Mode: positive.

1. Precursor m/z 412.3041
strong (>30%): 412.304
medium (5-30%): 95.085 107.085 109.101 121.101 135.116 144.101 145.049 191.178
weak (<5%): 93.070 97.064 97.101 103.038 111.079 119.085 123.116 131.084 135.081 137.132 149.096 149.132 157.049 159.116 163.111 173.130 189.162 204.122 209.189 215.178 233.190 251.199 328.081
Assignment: Ion formula probably C23H42NO5+. It comes off at 443 s.
Peak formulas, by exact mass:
  m/z 93.070 C7H9+
  m/z 95.085 C7H11+
  m/z 97.064 C6H9O+
  m/z 97.101 C7H13+
  m/z 103.038 C4H7O3+
  m/z 107.085 C8H11+
  m/z 109.101 C8H13+
  m/z 111.079 C7H11O+
  m/z 119.085 C9H11+
  m/z 121.101 C9H13+
  m/z 123.116 C9H15+
  m/z 131.084 C10H11+
  m/z 135.116 C10H15+
  m/z 137.132 C10H17+
  m/z 144.101 C7H14NO2+
  m/z 145.049 C6H9O4+
  m/z 149.096 C10H13O+
  m/z 149.132 C11H17+
  m/z 157.049 C7H9O4+
  m/z 159.116 C12H15+
  m/z 163.111 C11H15O+
  m/z 189.162 C14H21+
  m/z 191.178 C14H23+
  m/z 204.122 C9H18NO4+
  m/z 209.189 C14H25O+
  m/z 215.178 C16H23+ (C7H19NO5 lost)
  m/z 233.190 C16H25O+ (C7H17NO4 lost)
  m/z 251.199 C16H27O2+ (C7H15NO3 lost)
  m/z 412.304 precursor

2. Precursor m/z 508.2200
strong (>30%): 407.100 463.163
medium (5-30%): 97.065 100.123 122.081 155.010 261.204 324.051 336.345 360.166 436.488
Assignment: Losses from the precursor: C2H7N to 463.163. By mass alone: 122.081 C4H12NO3+. Formula candidates: C22H40NO8P2+ (76% of fragment height). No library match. It comes off at 460 s.

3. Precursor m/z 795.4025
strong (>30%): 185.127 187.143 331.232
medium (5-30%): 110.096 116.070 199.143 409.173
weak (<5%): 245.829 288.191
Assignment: By mass alone: 116.070 C5H10NO2+, 110.096 C7H12N+. No confident formula. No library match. It comes off at 462 s.

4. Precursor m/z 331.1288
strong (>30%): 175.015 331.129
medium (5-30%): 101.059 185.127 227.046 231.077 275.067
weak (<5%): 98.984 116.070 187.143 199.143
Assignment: Losses from the precursor: C4H8 to 275.067. By mass alone: 101.059 C5H9O2+. No confident formula. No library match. It comes off at 476 s.

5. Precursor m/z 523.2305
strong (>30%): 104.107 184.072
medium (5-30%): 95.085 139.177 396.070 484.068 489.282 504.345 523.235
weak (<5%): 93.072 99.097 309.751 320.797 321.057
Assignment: By mass alone: 104.107 C5H14NO+, 95.085 C7H11+. Often a marker: 104.107 (choline); isomers are possible. No confident formula. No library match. It comes off at 484 s.

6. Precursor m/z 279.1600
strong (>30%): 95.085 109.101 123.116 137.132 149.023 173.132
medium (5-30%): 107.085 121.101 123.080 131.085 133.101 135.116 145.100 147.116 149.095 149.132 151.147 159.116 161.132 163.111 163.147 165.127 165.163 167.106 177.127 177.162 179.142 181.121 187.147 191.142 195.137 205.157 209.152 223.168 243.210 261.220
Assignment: By mass alone: 173.132 C13H17+, 165.163 C12H21+, 165.127 C11H17O+, 163.147 C12H19+, 161.132 C12H17+, 159.116 C12H15+, 151.147 C11H19+, 149.132 C11H17+, 147.116 C11H15+, 145.100 C11H13+, 137.132 C10H17+, 135.116 C10H15+, 133.101 C10H13+, 131.085 C10H11+, 123.116 C9H15+, 121.101 C9H13+, 109.101 C8H13+, 107.085 C8H11+, 95.085 C7H11+. Formula candidates: C13H27O4S+ (88% of fragment height). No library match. It comes off at 541 s.

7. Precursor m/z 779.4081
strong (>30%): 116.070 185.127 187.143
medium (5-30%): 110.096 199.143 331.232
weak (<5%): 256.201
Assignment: By mass alone: 116.070 C5H10NO2+, 110.096 C7H12N+. No confident formula. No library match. It comes off at 594 s.

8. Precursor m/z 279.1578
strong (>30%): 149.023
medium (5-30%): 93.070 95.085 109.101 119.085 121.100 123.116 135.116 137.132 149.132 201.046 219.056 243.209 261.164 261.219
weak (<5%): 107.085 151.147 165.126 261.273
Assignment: Ion C16H23O4+, likely [M+H]+ of C16H22O4; structure open. Class: Benzene and substituted derivatives. It comes off at 603 s.
Candidates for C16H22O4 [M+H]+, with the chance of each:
  Dibutyl phthalate, CCCCOC(=O)c1ccccc1C(=O)OCCCC 30%
  Diisobutyl phthalate, CC(C)COC(=O)c1ccccc1C(=O)OCC(C)C 7%
  other 63%
Peak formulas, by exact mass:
  m/z 93.070 C7H9+ (C9H14O4 lost)
  m/z 95.085 C7H11+ (C9H12O4 lost)
  m/z 107.085 C8H11+ (C8H12O4 lost)
  m/z 109.101 C8H13+ (C8H10O4 lost)
  m/z 119.085 C9H11+ (C7H12O4 lost)
  m/z 121.100 C9H13+ (C7H10O4 lost)
  m/z 123.116 C9H15+ (C7H8O4 lost)
  m/z 135.116 C10H15+ (C6H8O4 lost)
  m/z 137.132 C10H17+ (C6H6O4 lost)
  m/z 149.023 C8H5O3+ (C8H18O lost)
  m/z 149.132 C11H17+ (C5H6O4 lost)
  m/z 151.147 C11H19+ (C5H4O4 lost)
  m/z 165.126 C11H17O+ (C5H6O3 lost)

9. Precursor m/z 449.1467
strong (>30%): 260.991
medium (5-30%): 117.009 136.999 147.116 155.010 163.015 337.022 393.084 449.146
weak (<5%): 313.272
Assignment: Losses from the precursor: C4H8 to 393.084. By mass alone: 147.116 C11H15+. Formula candidates: C19H31O8P2+ (96% of fragment height). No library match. It comes off at 632 s.

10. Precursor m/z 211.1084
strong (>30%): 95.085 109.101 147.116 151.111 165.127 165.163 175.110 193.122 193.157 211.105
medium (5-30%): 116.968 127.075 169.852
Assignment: Ion formula probably C8H20O4P+. This scan alone may not settle the call. It comes off at 648 s.

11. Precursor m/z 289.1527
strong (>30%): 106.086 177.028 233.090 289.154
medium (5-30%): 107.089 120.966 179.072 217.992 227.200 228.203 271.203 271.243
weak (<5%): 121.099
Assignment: Ion C12H27NaO4P+, likely [M+Na]+ of C12H27O4P; structure open. Class: Organic phosphoric acids and derivatives. It comes off at 653 s.
Candidates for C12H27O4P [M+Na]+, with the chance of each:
  Triisobutyl phosphate, CC(C)COP(=O)(OCC(C)C)OCC(C)C 26%
  Tributyl phosphate, CCCCOP(=O)(OCCCC)OCCCC 25%
  other 49%
Peak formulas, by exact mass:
  m/z 177.028 C4H11NaO4P+ (C8H16 lost)
  m/z 233.090 C8H19NaO4P+ (C4H8 lost)
  m/z 289.154 precursor

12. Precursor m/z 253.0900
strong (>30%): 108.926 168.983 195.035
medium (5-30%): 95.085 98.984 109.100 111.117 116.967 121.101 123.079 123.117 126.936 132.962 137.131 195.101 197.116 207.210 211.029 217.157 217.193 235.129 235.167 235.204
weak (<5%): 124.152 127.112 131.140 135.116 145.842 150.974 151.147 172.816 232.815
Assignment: By mass alone: 123.117 C9H15+, 121.101 C9H13+, 111.117 C8H15+, 109.100 C8H13+, 95.085 C7H11+. No confident formula. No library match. It comes off at 658 s.

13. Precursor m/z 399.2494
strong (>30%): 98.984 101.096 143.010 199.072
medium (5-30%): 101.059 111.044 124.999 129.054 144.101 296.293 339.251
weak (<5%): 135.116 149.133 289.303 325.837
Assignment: [M+H]+ of C18H39O7P; probably Tri(butoxyethyl)phosphate, CCCCOCCOP(=O)(OCCOCCCC)OCCOCCCC or a near isomer. Class: Organic phosphoric acids and derivatives. It comes off at 737 s.
Candidates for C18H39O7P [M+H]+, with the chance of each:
  Tri(butoxyethyl)phosphate, CCCCOCCOP(=O)(OCCOCCCC)OCCOCCCC 42%
  other 58%
Peak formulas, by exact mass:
  m/z 98.984 H4O4P+
  m/z 101.059 C5H9O2+
  m/z 101.096 C6H13O+
  m/z 111.044 C6H7O2+
  m/z 124.999 C2H6O4P+
  m/z 129.054 C6H9O3+
  m/z 135.116 C10H15+
  m/z 143.010 C2H8O5P+
  m/z 199.072 C6H16O5P+

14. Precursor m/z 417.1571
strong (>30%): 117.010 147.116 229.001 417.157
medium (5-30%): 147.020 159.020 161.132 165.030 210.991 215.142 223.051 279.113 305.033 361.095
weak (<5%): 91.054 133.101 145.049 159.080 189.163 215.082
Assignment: Ion C19H31O6P2+, likely [M+H]+ of C19H30O6P2; structure open. It comes off at 745 s.
Candidates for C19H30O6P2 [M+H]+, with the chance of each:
  CC(C)(C)c1ccc(OP2OCC3(COP(O)OC3)CO2)c(C(C)(C)C)c1 57%
  other 43%
Peak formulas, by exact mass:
  m/z 91.054 C7H7+
  m/z 133.101 C10H13+
  m/z 147.020 C5H8O3P+
  m/z 147.116 C11H15+
  m/z 159.020 C6H8O3P+
  m/z 159.080 C11H11O+
  m/z 161.132 C12H17+
  m/z 189.163 C14H21+
  m/z 210.991 C5H9O5P2+
  m/z 215.082 C10H16O3P+
  m/z 215.142 C15H19O+
  m/z 223.051 C11H12O3P+ (C8H19O3P lost)
  m/z 229.001 C5H11O6P2+ (C14H20 lost)
  m/z 279.113 C15H20O3P+ (C4H11O3P lost)
  m/z 305.033 C11H15O6P2+ (C8H16 lost)
  m/z 361.095 C15H23O6P2+ (C4H8 lost)
  m/z 417.157 precursor

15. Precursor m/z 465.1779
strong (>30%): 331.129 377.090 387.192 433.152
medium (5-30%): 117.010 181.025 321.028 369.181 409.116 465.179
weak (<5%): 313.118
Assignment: Losses from the precursor: CH4O to 433.152, C4H8 to 409.116. Formula candidates: C20H35O8P2+ (100% of fragment height). Top candidate: [M+H]+ of C20H34O8P2. Assuming C20H35O8P2+: peaks explained: 433.152 C19H31O7P2+, 409.116 C16H27O8P2+, 377.090 C15H23O7P2+, 369.181 C19H30O5P+, 321.028 C11H15O7P2+, 313.118 C15H22O5P+, 181.025 C5H10O5P+. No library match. It comes off at 774 s.

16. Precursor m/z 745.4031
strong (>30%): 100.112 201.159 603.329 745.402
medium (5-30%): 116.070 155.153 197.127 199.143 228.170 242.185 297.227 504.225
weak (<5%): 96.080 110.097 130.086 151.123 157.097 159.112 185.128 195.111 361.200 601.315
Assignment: By mass alone: 157.097 C7H13N2O2+, 155.153 C9H19N2+, 151.123 C9H15N2+, 116.070 C5H10NO2+, 110.097 C7H12N+, 100.112 C6H14N+, 96.080 C6H10N+. No confident formula. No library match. It comes off at 794 s.

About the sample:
Species: Mus musculus
Acquired on: LTQ Orbitrap Velos
Study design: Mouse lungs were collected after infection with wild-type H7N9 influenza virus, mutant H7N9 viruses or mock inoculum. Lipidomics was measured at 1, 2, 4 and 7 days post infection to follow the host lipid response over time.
Sample: material: lung; time: 1 days; method: lipidomics LC-MS/MS positive mode, LTQ Orbitrap Velos
Data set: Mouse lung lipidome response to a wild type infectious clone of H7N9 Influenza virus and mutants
Keywords: omics, lipidomics, H7N9
MassIVE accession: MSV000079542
